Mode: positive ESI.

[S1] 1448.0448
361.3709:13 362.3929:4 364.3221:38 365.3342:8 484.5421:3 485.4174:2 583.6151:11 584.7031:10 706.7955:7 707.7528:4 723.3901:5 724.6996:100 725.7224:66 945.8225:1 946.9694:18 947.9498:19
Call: Tentative composition C82H149N2O14P2+. Another ion of the same compound would help confirm this. Some main peaks are unassigned, so the spectrum may be mixed. tR 55.3 min.

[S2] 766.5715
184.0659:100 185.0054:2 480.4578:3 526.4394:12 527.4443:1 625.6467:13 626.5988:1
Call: Tentative composition C44H81NO7P+. A better scan would help confirm this. tR 54.8 min.

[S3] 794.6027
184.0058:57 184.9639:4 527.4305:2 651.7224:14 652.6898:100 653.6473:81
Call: Tentative composition C46H85NO7P+. (p = 0.59). tR 56.0 min.

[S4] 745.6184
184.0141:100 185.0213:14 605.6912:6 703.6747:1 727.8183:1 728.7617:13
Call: Tentative composition C42H86N2O6P+. tR 56.8 min.

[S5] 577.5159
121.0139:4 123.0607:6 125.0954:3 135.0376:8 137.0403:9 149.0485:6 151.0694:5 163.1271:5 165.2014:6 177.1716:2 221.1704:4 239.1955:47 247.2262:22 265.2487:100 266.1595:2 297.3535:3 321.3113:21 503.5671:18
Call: Tentative composition C37H69O4+. Some main peaks are unassigned, so the spectrum may be mixed. tR 56.0 min.

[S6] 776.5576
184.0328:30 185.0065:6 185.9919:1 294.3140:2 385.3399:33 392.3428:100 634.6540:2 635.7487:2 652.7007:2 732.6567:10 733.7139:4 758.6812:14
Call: Tentatively the lipid PE 40:5 (C45H80NO8P, [M+H-H2O]+). A better scan would help confirm this. (p = 0.67). tR 58.1 min.

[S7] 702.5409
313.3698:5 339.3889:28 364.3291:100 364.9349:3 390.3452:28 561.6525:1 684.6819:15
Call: The ion is C39H77NO7P+. A better scan would help confirm this. Some main peaks are unassigned, so the spectrum may be mixed. tR 57.7 min.

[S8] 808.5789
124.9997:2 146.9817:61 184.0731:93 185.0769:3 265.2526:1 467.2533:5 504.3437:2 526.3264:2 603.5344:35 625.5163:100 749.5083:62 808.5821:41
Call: Tentative composition C44H84NNaO8P+. Likely class: Glycerophospholipids. (p = 0.77). tR 56.5 min.
Peak assignments: 808.5821 C44H84NNaO8P+ (precursor); 749.5083 C41H75NaO8P+ loss of C3H9N; 467.2533 C23H41NaO6P+; 146.9817 C2H5NaO4P+

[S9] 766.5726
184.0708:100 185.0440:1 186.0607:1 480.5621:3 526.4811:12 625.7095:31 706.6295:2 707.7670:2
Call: Tentative composition C44H81NO7P+. A better scan would help confirm this. tR 55.9 min.

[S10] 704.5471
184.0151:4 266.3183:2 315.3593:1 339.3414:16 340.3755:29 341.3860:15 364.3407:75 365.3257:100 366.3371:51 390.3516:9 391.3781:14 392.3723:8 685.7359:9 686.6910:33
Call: Tentative composition C39H77NO7P+. The selected precursor is its M+2 isotope peak. tR 57.8 min.

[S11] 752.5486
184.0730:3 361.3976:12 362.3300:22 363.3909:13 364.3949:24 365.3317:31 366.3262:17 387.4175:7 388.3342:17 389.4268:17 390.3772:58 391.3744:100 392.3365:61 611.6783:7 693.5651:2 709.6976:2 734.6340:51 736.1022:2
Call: Tentative composition C43H77NO7P+. The selected precursor is its M+2 isotope peak. tR 55.6 min.

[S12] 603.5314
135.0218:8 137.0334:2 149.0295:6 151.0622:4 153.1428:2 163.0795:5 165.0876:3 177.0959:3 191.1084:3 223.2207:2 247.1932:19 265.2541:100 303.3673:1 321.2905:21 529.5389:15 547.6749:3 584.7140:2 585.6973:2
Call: The ion is C39H71O4+. A better scan would help confirm this. tR 56.5 min.

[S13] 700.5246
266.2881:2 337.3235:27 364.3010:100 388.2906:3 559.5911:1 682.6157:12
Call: The ion is C39H75NO7P+. Likely class: Glycerophospholipids. A better scan would help confirm this. (p = 0.95). tR 55.6 min.
Peak assignments: 364.3010 C26H38N+

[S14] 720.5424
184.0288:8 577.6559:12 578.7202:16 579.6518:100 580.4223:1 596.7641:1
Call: Tentative composition C39H77NO8P+. The selected precursor is its M+2 isotope peak. tR 56.1 min.

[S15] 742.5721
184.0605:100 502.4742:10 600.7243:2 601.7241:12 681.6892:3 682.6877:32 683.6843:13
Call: Tentatively the lipid PC 34:1 (C42H82NO8P, [M+H-H2O]+). (p = 0.70). tR 57.5 min.
Peak assignments: 184.0605 C8H10NO4+

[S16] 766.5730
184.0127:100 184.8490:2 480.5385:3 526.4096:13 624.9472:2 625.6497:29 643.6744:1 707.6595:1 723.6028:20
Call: Likely the lipid PC 36:3 (C44H82NO8P, [M+H-H2O]+). (p = 0.70). tR 56.9 min.

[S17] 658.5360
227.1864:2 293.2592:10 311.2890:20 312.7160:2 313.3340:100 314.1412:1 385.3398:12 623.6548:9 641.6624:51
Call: The ion is C41H72NO5+. Likely class: Glycerolipids. A better scan would help confirm this. (p = 0.97). tR 58.2 min.

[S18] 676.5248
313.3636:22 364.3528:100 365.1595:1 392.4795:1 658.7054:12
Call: The ion is C37H75NO7P+. A better scan would help confirm this. Some main peaks are unassigned, so the spectrum may be mixed. tR 57.6 min.

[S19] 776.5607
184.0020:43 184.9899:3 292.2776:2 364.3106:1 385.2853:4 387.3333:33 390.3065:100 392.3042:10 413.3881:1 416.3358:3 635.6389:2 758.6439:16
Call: Tentative composition C45H79NO7P+. A better scan would help confirm this. (p = 0.64). tR 57.1 min.

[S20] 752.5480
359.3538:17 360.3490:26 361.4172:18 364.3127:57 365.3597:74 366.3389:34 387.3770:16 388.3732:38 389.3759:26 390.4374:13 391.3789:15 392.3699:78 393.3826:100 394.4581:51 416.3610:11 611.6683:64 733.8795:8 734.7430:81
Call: The ion is C43H77NO7P+. The selected precursor is its M+2 isotope peak. tR 56.6 min.

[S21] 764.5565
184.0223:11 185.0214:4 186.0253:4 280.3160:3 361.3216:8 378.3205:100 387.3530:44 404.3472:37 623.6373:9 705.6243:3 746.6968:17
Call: Tentative composition C44H79NO7P+. A better scan would help confirm this. tR 57.2 min.

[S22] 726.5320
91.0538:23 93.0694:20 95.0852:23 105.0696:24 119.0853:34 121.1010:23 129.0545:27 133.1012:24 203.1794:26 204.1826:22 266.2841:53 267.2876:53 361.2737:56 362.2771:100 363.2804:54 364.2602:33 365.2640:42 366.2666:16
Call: Tentative composition C41H75NO7P+. The selected precursor is its M+2 isotope peak. (p = 0.63). tR 55.2 min.

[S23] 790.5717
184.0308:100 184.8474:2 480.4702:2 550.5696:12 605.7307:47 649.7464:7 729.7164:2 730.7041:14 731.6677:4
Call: Tentatively the lipid PC 38:5 (C46H82NO8P, [M+H-H2O]+). (p = 0.59). tR 54.6 min.

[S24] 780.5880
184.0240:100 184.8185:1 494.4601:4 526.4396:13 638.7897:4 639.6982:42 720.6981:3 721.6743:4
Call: Tentative composition C45H83NO7P+. tR 56.4 min.

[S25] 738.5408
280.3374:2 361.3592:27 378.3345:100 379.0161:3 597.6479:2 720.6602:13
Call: The ion is C42H77NO7P+. Likely class: Glycerophospholipids. A better scan would help confirm this. (p = 0.98). tR 56.8 min.
Peak assignments: 378.3345 C24H44NO2+

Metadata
Source: Papio anubis
MS platform: LTQ Orbitrap Velos (Thermo Scientific)
Material: fetal cardiac tissue
Study: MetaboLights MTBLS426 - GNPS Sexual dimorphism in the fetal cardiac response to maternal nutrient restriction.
